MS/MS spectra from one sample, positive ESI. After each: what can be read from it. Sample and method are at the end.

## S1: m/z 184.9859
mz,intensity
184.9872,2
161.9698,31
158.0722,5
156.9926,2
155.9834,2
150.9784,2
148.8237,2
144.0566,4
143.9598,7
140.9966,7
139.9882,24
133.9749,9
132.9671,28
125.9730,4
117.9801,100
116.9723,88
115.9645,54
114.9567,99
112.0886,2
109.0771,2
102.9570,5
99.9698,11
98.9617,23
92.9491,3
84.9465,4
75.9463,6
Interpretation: Likely inorganic or metal-containing ion. Confidence 0.80. RT = 14.0 min

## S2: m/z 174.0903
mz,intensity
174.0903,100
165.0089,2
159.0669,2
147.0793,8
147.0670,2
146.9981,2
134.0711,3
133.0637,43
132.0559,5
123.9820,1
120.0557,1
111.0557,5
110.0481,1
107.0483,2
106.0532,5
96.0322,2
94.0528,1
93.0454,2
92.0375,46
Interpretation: Losses from the precursor: HCN to 147.0793. Fragments with one fitting formula: 132.0559 C7H6N3+. No formula scored well. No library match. RT = 14.0 min

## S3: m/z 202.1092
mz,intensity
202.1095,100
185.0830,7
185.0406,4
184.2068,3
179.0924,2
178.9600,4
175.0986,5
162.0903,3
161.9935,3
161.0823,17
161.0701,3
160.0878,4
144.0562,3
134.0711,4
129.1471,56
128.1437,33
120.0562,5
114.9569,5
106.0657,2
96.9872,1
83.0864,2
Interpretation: The ion is C10H12N5+. This scan alone may not settle the call. RT = 14.1 min

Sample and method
Mass spectrometer: Q Exactive
Run type: blank
Method: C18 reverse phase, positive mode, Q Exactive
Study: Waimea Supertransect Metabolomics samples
